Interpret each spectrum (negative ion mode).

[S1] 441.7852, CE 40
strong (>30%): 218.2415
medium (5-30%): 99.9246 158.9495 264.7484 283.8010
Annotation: Likely inorganic or metal-containing ion. The spectrum may be mixed. It comes off at 1.1 min.

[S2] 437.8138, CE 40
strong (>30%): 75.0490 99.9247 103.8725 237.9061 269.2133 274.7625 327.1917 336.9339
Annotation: Likely inorganic or metal-containing ion. The spectrum may be mixed. It comes off at 1.1 min.

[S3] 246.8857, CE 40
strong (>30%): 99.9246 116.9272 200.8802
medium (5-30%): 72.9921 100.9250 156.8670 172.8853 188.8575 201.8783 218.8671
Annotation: Likely inorganic or metal-containing ion. The spectrum may be mixed. It comes off at 1.1 min.

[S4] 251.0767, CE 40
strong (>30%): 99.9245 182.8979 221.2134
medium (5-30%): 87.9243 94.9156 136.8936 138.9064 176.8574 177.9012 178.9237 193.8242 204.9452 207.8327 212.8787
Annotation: Likely inorganic or metal-containing ion. The spectrum may be mixed. It comes off at 1.1 min.

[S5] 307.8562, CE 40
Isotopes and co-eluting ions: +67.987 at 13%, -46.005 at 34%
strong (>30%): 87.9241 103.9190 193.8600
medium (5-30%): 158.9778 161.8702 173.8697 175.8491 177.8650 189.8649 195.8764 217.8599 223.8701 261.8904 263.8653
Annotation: Likely inorganic or metal-containing ion. It comes off at 1.1 min.

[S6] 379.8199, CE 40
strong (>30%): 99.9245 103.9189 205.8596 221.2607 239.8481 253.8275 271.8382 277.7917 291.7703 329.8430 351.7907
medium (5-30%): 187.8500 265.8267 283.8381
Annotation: Likely inorganic or metal-containing ion. The spectrum may be mixed. It comes off at 1.1 min.

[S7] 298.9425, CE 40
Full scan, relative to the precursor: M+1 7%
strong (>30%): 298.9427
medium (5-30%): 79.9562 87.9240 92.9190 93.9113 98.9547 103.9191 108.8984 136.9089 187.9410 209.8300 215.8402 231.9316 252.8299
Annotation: Likely inorganic or metal-containing ion. It comes off at 1.1 min.

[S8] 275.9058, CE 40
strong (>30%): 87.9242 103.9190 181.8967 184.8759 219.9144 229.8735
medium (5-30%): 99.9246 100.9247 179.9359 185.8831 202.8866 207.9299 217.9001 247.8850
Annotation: Likely inorganic or metal-containing ion. The spectrum may be mixed. It comes off at 1.1 min.

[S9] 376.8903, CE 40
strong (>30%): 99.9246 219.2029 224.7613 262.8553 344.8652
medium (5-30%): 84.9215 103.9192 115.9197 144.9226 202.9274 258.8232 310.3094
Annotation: Likely inorganic or metal-containing ion. The spectrum may be mixed. It comes off at 1.1 min.

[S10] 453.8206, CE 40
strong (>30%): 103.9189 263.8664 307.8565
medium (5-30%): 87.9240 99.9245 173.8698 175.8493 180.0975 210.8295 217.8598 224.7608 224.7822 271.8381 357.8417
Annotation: Likely inorganic or metal-containing ion. The spectrum may be mixed. It comes off at 1.1 min.

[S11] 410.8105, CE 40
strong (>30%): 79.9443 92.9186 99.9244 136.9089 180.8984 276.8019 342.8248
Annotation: Likely inorganic or metal-containing ion. The spectrum may be mixed. It comes off at 1.1 min.

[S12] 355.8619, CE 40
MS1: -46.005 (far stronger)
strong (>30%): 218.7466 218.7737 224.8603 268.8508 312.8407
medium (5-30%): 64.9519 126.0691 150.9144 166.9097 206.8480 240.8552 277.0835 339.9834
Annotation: Likely inorganic or metal-containing ion. It comes off at 1.1 min.

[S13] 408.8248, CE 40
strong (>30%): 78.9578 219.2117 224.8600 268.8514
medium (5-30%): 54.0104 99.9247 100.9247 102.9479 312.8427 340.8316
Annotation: Likely inorganic or metal-containing ion. The spectrum may be mixed. It comes off at 1.1 min.

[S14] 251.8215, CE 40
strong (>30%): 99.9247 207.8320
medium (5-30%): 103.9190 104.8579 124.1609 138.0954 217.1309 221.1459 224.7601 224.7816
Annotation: Likely inorganic or metal-containing ion. The spectrum may be mixed. It comes off at 1.1 min.

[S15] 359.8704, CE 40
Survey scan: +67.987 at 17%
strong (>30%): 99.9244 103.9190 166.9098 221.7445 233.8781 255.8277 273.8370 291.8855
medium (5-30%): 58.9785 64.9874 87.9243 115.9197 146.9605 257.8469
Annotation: Likely inorganic or metal-containing ion. It comes off at 1.1 min.

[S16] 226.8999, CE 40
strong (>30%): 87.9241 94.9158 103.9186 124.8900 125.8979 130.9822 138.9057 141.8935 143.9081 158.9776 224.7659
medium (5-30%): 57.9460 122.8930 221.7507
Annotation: Likely inorganic or metal-containing ion. The spectrum may be mixed. It comes off at 1.1 min.

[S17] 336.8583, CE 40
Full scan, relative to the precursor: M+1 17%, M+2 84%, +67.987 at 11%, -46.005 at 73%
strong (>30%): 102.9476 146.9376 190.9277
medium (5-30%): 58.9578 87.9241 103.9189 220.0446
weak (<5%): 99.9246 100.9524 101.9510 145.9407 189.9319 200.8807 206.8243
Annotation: Likely inorganic or metal-containing ion. It comes off at 1.1 min.

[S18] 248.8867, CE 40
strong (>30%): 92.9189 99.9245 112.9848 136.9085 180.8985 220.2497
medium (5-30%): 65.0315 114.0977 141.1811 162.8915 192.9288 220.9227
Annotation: Likely inorganic or metal-containing ion. It comes off at 1.1 min.

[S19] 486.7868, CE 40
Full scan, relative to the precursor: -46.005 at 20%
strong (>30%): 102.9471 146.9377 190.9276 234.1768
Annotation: Likely inorganic or metal-containing ion. It comes off at 1.1 min.

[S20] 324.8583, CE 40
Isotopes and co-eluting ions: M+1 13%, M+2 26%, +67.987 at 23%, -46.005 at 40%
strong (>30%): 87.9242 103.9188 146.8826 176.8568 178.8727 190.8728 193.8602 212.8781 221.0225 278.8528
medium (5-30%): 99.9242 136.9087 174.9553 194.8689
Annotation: Likely inorganic or metal-containing ion. It comes off at 1.1 min.

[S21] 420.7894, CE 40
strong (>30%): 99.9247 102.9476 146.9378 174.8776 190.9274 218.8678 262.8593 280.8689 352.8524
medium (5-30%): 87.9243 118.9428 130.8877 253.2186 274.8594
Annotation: Likely inorganic or metal-containing ion. The spectrum may be mixed. It comes off at 1.1 min.

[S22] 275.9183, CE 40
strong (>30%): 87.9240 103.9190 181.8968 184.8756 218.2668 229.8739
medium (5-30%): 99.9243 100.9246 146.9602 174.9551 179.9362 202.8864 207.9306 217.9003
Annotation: Likely inorganic or metal-containing ion. The spectrum may be mixed. It comes off at 1.1 min.

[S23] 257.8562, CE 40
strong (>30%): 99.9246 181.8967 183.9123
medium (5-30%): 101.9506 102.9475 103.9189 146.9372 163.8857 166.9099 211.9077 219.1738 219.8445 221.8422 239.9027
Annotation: Likely inorganic or metal-containing ion. The spectrum may be mixed. It comes off at 1.1 min.

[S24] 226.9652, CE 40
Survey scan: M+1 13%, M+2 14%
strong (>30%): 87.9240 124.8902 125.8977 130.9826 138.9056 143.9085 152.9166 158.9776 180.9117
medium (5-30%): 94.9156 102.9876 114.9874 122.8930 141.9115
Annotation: Likely inorganic or metal-containing ion. It comes off at 1.1 min.

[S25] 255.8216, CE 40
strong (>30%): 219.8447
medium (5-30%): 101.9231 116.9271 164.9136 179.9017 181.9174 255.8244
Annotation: Likely inorganic or metal-containing ion. It comes off at 1.1 min.

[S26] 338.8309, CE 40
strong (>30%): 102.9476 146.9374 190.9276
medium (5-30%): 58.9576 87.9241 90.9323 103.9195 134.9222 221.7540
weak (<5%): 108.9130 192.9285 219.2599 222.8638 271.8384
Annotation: Likely inorganic or metal-containing ion. The spectrum may be mixed. It comes off at 1.1 min.

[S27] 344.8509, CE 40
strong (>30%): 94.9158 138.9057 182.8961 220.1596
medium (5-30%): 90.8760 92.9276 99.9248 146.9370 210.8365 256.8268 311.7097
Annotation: Likely inorganic or metal-containing ion. The spectrum may be mixed. It comes off at 1.1 min.

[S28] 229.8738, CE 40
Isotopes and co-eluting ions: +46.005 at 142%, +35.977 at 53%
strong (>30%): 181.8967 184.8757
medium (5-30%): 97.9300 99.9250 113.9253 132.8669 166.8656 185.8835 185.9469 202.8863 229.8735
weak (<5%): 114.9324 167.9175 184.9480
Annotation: Likely inorganic or metal-containing ion. It comes off at 1.1 min.

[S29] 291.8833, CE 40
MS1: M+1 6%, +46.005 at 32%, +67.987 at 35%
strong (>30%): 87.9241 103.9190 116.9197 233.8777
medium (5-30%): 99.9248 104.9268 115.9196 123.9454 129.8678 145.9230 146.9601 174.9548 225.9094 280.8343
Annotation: Likely inorganic or metal-containing ion. It comes off at 1.1 min.

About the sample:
Source: Edwardsiella tarda
MS platform: Agilent 6470A
Preparation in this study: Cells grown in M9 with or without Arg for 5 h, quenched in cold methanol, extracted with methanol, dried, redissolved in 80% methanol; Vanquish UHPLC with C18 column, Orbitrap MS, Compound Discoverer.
Sample metadata: treatment: exogenous L-arginine; material: Bacterial cells; medium: M9 minimal medium; time: 5 h; strain: ATCC 15947
Data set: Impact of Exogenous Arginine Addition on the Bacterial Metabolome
